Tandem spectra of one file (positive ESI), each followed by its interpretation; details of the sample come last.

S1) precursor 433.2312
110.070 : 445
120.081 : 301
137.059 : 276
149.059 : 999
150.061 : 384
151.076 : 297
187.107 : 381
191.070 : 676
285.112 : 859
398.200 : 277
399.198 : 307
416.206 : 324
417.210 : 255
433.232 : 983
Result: Tentative composition C23H33N2O6+. A better scan would help confirm this. (p = 0.71). Observed at 2.7 min.
Annotated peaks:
  120.081 C8H10N+
  137.059 C8H9O2+
  149.059 C9H9O2+
  151.076 C9H11O2+
  187.107 C8H15N2O3+
  191.070 C11H11O3+
  285.112 C17H17O4+
  416.206 C23H30NO6+ loss of NH3
  433.232 C23H33N2O6+ precursor

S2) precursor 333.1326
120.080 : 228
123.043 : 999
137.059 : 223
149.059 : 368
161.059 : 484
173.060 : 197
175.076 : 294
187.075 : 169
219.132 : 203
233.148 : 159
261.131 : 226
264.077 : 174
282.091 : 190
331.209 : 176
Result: Mass differences fit C6H10O4 to 187.075. Observed at 2.7 min.

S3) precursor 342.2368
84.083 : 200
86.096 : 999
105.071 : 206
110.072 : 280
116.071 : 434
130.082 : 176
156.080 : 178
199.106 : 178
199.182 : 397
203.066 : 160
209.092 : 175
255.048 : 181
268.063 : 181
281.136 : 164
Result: Tentative composition C17H32N3O4+. A better scan would help confirm this. Observed at 2.7 min.

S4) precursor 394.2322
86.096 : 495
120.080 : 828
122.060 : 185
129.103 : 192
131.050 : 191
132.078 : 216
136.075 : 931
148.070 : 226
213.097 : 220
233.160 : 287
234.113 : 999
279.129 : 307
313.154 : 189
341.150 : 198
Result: Small ions: 129.103 C6H13N2O+, 86.096 C5H12N+. Observed at 2.7 min.

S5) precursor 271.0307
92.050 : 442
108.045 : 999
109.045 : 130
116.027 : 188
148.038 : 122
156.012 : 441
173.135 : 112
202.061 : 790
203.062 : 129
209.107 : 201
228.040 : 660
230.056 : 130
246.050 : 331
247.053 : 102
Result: Likely sulfamethizole, Cc1nnc(NS(=O)(=O)c2ccc(N)cc2)s1 (C9H10N4O2S2, [M+H]+). Much of the strong signal is not assigned to this ion. Observed at 2.7 min.

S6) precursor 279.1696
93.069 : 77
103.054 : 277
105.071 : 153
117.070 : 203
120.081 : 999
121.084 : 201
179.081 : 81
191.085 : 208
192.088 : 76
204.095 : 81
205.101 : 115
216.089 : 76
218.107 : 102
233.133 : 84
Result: Tentatively Phenylalanylisoleucine, CCC(C)C(NC(=O)C(N)Cc1ccccc1)C(=O)O or a related isomer (C15H22N2O3, [M+H]+). Class: Carboxylic acids and derivatives. (p = 0.66). Observed at 2.8 min.
Annotated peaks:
  93.069 C7H9+
  103.054 C8H7+
  105.071 C8H9+
  117.070 C9H9+
  120.081 C8H10N+
  179.081 C9H11N2O2+

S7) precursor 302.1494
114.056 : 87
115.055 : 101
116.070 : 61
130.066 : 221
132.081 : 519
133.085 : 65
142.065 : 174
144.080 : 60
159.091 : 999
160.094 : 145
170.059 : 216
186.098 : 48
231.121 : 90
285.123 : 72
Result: [M+H]+ of C16H19N3O3; probably trp-pro, NC(Cc1c[nH]c2ccccc12)C(=O)N1CCCC1C(=O)O or a near isomer. Class: Carboxylic acids and derivatives. (p = 0.82). Observed at 2.8 min.
Possible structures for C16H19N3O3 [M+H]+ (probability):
  trp-pro, NC(Cc1c[nH]c2ccccc12)C(=O)N1CCCC1C(=O)O 82%
  none of these 18%
Annotated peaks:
  114.056 C5H8NO2+
  115.055 C9H7+
  116.070 C5H10NO2+
  130.066 C9H8N+
  132.081 C9H10N+
  142.065 C10H8N+
  144.080 C10H10N+
  159.091 C10H11N2+
  170.059 C11H8NO+
  285.123 C16H17N2O3+ loss of NH3

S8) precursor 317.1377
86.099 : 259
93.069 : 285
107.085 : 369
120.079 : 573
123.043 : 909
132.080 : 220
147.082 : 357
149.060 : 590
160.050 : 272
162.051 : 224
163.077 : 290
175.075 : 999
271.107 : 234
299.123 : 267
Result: Small ions: 107.085 C8H11+. Observed at 2.8 min.

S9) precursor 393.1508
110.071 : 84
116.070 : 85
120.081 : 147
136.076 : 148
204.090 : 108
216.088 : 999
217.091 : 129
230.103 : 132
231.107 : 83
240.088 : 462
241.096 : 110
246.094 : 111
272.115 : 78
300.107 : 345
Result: [M+H]+ of C16H20N6O6; best candidate, uncertain: COC(=O)NC(C(=O)OC)C(O)Cc1c(C)nc2n(C)c3nc[nH]c3c(=O)n12. (p = 0.51). Observed at 2.8 min.
Possible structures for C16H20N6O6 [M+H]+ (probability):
  COC(=O)NC(C(=O)OC)C(O)Cc1c(C)nc2n(C)c3nc[nH]c3c(=O)n12 51%
  none of these 49%
Annotated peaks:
  110.071 C5H8N3+
  116.070 C5H10NO2+
  120.081 C8H10N+
  136.076 C8H10NO+
  231.107 C8H15N4O4+
  241.096 C14H13N2O2+

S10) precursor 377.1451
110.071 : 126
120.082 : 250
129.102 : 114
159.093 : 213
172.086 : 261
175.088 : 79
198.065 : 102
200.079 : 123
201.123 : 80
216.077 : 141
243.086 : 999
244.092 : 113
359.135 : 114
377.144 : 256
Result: Likely Riboflavin, Cc1cc2nc3c(=O)[nH]c(=O)nc-3n(CC(O)C(O)C(O)CO)c2cc1C (C17H20N4O6, [M+H]+). Class: Pteridines and derivatives. (p = 0.76). Observed at 2.8 min.
Possible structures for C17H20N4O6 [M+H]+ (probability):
  Riboflavin, Cc1cc2nc3c(=O)[nH]c(=O)nc-3n(CC(O)C(O)C(O)CO)c2cc1C 76%
  Cc1cc2nc3[nH]c(=O)n(CC(O)C(O)C(O)CO)c(=O)c3nc2cc1C 5%
  Cc1cc2nc(-c3nnco3)c(=O)n(CC(O)C(O)C(O)CO)c2cc1C 4%
  none of these 15%
Annotated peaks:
  110.071 C5H8N3+
  120.082 C8H10N+
  129.102 C6H13N2O+
  159.093 C10H11N2+
  172.086 C10H10N3+
  198.065 C11H8N3O+
  201.123 C9H17N2O3+
  216.077 C11H10N3O2+
  359.135 C17H19N4O5+ loss of H2O
  377.144 C17H21N4O6+ precursor

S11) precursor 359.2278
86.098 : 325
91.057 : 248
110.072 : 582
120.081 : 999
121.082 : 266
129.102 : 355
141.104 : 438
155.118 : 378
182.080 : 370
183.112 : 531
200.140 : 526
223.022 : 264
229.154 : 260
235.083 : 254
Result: Ion C16H31N4O5+, likely [M+H]+ of C16H30N4O5; structure open. Class: Polypeptides. A better scan would help confirm this. (p = 0.85). Observed at 2.9 min.
Possible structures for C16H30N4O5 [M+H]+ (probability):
  Asn-Leu-Leu, CC(C)CC(NC(=O)C(CC(C)C)NC(=O)C(N)CC(N)=O)C(=O)O 24%
  none of these 76%
Annotated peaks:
  110.072 C5H8N3+
  120.081 C8H10N+
  129.102 C6H13N2O+
  155.118 C8H15N2O+
  183.112 C9H15N2O2+
  200.140 C9H18N3O2+
  229.154 C11H21N2O3+

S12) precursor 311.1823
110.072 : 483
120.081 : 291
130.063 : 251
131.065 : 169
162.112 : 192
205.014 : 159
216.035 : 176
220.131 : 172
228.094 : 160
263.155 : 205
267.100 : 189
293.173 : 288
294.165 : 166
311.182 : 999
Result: Mass differences fit H2O to 293.173. Small ions: 120.081 C8H10N+. Ranked ion formulas (unconfirmed): C12H27N2O7+ 0.33. Observed at 2.9 min.

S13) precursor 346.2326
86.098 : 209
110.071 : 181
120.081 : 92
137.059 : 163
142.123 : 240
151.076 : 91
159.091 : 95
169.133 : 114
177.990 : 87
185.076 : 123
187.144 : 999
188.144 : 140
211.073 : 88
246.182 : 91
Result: Tentative composition C16H32N3O5+. A better scan would help confirm this. (p = 0.64). Observed at 2.9 min.
Possible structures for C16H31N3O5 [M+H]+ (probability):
  Thr-Leu-Ile, CCC(C)C(NC(=O)C(CC(C)C)NC(=O)C(N)C(C)O)C(=O)O 11%
  Thr-Leu-Leu, CC(C)CC(NC(=O)C(CC(C)C)NC(=O)C(N)C(C)O)C(=O)O 7%
  Thr-Ile-Ile, CCC(C)C(NC(=O)C(NC(=O)C(N)C(C)O)C(C)CC)C(=O)O 6%
  Thr-Ile-Leu, CCC(C)C(NC(=O)C(N)C(C)O)C(=O)NC(CC(C)C)C(=O)O 5%
  none of these 71%
Annotated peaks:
  110.071 C5H8N3+
  120.081 C8H10N+
  137.059 C8H9O2+
  142.123 C8H16NO+
  151.076 C9H11O2+
  159.091 C10H11N2+
  169.133 C9H17N2O+
  187.144 C9H19N2O2+

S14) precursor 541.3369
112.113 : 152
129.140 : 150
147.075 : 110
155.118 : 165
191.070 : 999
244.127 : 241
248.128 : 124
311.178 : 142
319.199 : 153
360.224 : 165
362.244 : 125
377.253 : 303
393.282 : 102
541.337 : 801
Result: Ion C30H45N4O5+, likely [M+H]+ of C30H44N4O5; structure open. (p = 0.74). Observed at 2.9 min.
Annotated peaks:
  112.113 C7H14N+
  129.140 C7H17N2+
  147.075 C5H11N2O3+
  155.118 C8H15N2O+
  191.070 C11H11O3+
  248.128 C14H18NO3+
  362.244 C20H32N3O3+
  377.253 C20H33N4O3+
  541.337 C30H45N4O5+ precursor

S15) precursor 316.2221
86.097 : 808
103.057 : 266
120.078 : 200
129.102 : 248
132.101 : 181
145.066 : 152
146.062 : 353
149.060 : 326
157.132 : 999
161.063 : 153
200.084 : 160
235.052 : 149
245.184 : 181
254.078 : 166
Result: Tentative composition C15H30N3O4+. The call may need more than this one scan. (p = 0.72). Observed at 3.0 min.
Annotated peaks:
  86.097 C5H12N+
  120.078 C3H10N3O2+
  129.102 C6H13N2O+
  132.101 C6H14NO2+
  145.066 C10H9O+
  149.060 C9H9O2+
  157.132 C8H17N2O+
  245.184 C12H25N2O3+ loss of C3H5NO

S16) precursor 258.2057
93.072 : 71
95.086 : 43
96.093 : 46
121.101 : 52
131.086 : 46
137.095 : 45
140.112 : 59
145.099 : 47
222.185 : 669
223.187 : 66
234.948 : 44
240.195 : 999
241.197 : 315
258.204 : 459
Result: Ion C14H28NO3+, likely [M+H]+ of C14H27NO3; structure open. (p = 0.78). Observed at 3.0 min.
Annotated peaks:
  95.086 C7H11+
  121.101 C9H13+
  131.086 C10H11+
  137.095 C9H13O+
  222.185 C14H24NO+ loss of 2 H2O
  240.195 C14H26NO2+ loss of H2O
  258.204 C14H28NO3+ precursor

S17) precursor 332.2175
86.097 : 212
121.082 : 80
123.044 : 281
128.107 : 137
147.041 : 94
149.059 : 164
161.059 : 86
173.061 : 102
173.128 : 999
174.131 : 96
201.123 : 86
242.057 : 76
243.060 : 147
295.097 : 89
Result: Tentative composition C15H30N3O5+. (p = 0.54). Observed at 3.0 min.
Possible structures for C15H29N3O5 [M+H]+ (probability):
  Ser-Leu-Leu, CC(C)CC(NC(=O)C(CC(C)C)NC(=O)C(N)CO)C(=O)O 23%
  Ser-Ile-Ile, CCC(C)C(NC(=O)C(NC(=O)C(N)CO)C(C)CC)C(=O)O 11%
  Ser-Ile-Leu, CCC(C)C(NC(=O)C(N)CO)C(=O)NC(CC(C)C)C(=O)O 5%
  Thr-Val-Leu, CC(C)CC(NC(=O)C(NC(=O)C(N)C(C)O)C(C)C)C(=O)O 5%
  Ser-Leu-Ile, CCC(C)C(NC(=O)C(CC(C)C)NC(=O)C(N)CO)C(=O)O 4%
  none of these 52%
Annotated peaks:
  86.097 C5H12N+
  123.044 C7H7O2+
  128.107 C7H14NO+
  147.041 C4H7N2O4+
  149.059 C9H9O2+
  161.059 C10H9O2+
  173.061 C11H9O2+
  173.128 C8H17N2O2+
  201.123 C9H17N2O3+

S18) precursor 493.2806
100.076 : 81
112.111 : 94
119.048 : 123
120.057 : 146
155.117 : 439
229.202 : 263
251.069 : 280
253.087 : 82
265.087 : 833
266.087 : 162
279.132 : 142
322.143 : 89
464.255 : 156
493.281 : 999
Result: Tentatively O=C1CC2NCCCNCCCCN(CCCN1)C(=O)C1c3c(cccc32)OC1c1ccc(O)cc1 or a related isomer (C28H36N4O4, [M+H]+). (p = 0.51). Observed at 3.0 min.
Possible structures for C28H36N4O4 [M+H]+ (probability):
  O=C1C2c3cc(ccc3OC2c2ccc(O)cc2)C2CC(O)=NCCCN1CCCCNCCCN2 27%
  O=C1CC2NCCCNCCCCN(CCCN1)C(=O)C=Cc1ccc(O)c(c1)Oc1ccc2cc1 15%
  O=C1CC2NCCCNCCCCN(CCCN1)C(=O)C1c3c(cccc32)OC1c1ccc(O)cc1 14%
  none of these 44%
Annotated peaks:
  100.076 C5H10NO+
  112.111 C7H14N+
  119.048 C8H7O+
  155.117 C8H15N2O+
  229.202 C11H25N4O+
  253.087 C16H13O3+
  265.087 C17H13O3+
  279.132 C14H19N2O4+
  322.143 C20H20NO3+
  464.255 C27H34N3O4+ loss of CH3N
  493.281 C28H37N4O4+ precursor

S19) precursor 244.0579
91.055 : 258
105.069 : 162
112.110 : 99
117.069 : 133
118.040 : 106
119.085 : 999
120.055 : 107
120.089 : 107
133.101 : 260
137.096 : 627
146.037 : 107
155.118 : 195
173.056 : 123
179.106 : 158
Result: Tentative composition C11H11NNaO4+. Another ion of the same compound would help confirm this. (p = 0.77). Observed at 3.0 min.
Annotated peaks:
  91.055 C7H7+
  105.069 C8H9+
  117.069 C9H9+
  119.085 C9H11+

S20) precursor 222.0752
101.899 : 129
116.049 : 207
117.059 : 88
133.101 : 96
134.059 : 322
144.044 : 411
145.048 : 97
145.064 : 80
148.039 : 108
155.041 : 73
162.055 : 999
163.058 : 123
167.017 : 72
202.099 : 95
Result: Tentative composition C11H12NO4+. (p = 0.80). Observed at 3.1 min.
Annotated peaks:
  116.049 C8H6N+
  134.059 C8H8NO+ loss of C3H4O3
  144.044 C9H6NO+ loss of C2H6O3
  145.064 C10H9O+ loss of CH3NO3
  148.039 C8H6NO2+ loss of C3H6O2
  162.055 C9H8NO2+ loss of C2H4O2

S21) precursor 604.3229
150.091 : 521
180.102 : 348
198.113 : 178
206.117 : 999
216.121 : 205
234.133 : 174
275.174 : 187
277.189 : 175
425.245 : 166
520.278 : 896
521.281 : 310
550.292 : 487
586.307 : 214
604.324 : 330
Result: Mass differences fit 3 H2O to 550.292. Observed at 3.1 min.

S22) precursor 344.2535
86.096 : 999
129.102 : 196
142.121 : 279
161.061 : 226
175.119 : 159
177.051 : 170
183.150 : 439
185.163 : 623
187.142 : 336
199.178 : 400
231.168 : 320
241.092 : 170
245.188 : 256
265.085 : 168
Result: Ion formula C17H34N3O4+; adduct and structure open. A better scan would help confirm this. Observed at 3.1 min.

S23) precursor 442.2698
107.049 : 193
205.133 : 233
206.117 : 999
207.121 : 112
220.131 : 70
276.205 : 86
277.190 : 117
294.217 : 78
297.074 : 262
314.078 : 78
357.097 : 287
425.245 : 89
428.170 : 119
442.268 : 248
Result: Tentative composition C25H36N3O4+. (p = 0.67). Observed at 3.1 min.
Possible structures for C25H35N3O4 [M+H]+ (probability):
  NCCCCN(CCCNC(=O)CCc1ccc(O)cc1)C(=O)CCc1ccc(O)cc1 (in silico) 12%
  O=C(CCc1ccc(O)cc1)NCCCCNCCCNC(=O)CCc1ccc(O)cc1 (in silico) 3%
  none of these 85%
Annotated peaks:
  107.049 C7H7O+
  205.133 C12H17N2O+
  206.117 C12H16NO2+
  220.131 C13H18NO2+
  276.205 C16H26N3O+
  277.190 C16H25N2O2+
  294.217 C16H28N3O2+
  425.245 C25H33N2O4+ loss of NH3
  442.268 C25H36N3O4+ precursor

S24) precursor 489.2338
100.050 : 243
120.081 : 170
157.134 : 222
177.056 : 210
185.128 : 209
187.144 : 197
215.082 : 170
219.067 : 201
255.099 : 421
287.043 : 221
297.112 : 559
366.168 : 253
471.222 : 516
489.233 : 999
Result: Mass differences fit H2O to 471.222. Small ions: 120.081 C8H10N+. Ranked ion formulas (unconfirmed): C24H33N4O7+ 0.26. Observed at 3.1 min.

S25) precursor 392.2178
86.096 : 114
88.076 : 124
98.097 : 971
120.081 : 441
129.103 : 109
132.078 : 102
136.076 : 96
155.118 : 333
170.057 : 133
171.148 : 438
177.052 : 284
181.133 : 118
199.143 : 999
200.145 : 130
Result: Tentative composition C20H30N3O5+. A better scan would help confirm this. (p = 0.77). Observed at 3.2 min.
Annotated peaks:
  86.096 C5H12N+
  88.076 C4H10NO+
  98.097 C6H12N+
  120.081 C8H10N+
  129.103 C6H13N2O+
  136.076 C8H10NO+
  155.118 C8H15N2O+
  170.057 C6H8N3O3+
  171.148 C9H19N2O+
  181.133 C10H17N2O+
  199.143 C10H19N2O2+

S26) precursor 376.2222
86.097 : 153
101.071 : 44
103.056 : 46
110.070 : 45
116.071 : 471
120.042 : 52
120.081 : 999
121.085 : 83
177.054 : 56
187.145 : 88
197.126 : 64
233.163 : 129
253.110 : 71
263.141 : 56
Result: Ion C20H30N3O4+, likely [M+H]+ of C20H29N3O4; structure open. (p = 0.80). Observed at 3.2 min.
Possible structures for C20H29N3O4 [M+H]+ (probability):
  Leu-Phe-Pro, CC(C)CC(N)C(=O)NC(Cc1ccccc1)C(=O)N1CCCC1C(=O)O 23%
  Ile-Phe-Pro, CCC(C)C(N)C(=O)NC(Cc1ccccc1)C(=O)N1CCCC1C(=O)O 13%
  Phe-Leu-Pro, CC(C)CC(NC(=O)C(N)Cc1ccccc1)C(=O)N1CCCC1C(=O)O 8%
  Phe-Ile-Pro, CCC(C)C(NC(=O)C(N)Cc1ccccc1)C(=O)N1CCCC1C(=O)O 7%
  none of these 49%
Annotated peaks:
  86.097 C5H12N+
  101.071 C4H9N2O+
  110.070 C5H8N3+
  116.071 C5H10NO2+
  120.081 C8H10N+
  177.054 C10H9O3+
  187.145 C9H19N2O2+
  233.163 C14H21N2O+

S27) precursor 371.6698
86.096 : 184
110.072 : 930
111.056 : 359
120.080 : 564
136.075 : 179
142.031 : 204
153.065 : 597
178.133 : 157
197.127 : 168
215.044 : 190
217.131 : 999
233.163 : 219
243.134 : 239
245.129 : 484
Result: Small ions: 111.056 C5H7N2O+, 86.096 C5H12N+. Observed at 3.2 min.

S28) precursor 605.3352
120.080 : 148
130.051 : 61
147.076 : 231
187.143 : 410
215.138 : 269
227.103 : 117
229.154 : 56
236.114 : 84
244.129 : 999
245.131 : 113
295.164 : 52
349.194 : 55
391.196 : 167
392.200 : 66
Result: Ion C27H49N4O11+, likely [M+H]+ of C27H48N4O11; structure open. A better scan would help confirm this. (p = 0.76). Observed at 3.2 min.
Annotated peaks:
  120.080 C8H10N+
  130.051 C5H8NO3+
  147.076 C5H11N2O3+
  187.143 C9H19N2O2+
  215.138 C10H19N2O3+
  227.103 C10H15N2O4+
  229.154 C11H21N2O3+
  236.114 C9H18NO6+
  244.129 C10H18N3O4+
  295.164 C15H23N2O4+
  349.194 C15H29N2O7+
  391.196 C18H31O9+

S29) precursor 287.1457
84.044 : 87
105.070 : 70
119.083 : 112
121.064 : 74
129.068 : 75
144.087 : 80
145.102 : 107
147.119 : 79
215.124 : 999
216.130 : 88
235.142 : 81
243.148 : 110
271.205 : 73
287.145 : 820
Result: Ion C12H24NaO6+, likely [M+Na]+ of C12H24O6; structure open. Class: Carboxylic acids and derivatives. A better scan would help confirm this. (p = 0.89). Observed at 3.2 min.
Possible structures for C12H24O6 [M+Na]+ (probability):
  3-[2-[2-(2-propoxyethoxy)ethoxy]ethoxy]propanoic acid, CCCOCCOCCOCCOCCC(=O)O 21%
  CC(O)COC(C)COC(C)COC(C)C(=O)O (in silico) 4%
  none of these 75%
Annotated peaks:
  105.070 C8H9+
  121.064 C8H9O+
  145.102 C11H13+
  215.124 C9H20NaO4+ loss of C3H4O2
  287.145 C12H24NaO6+ precursor

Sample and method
Sample origin: Mus musculus
Mass spectrometer: maXis
Material: feces
Time: day after treatment: d17
Method: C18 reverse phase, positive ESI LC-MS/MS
Treatment: drinking water only (control)
Treatment stage: Post-treatment
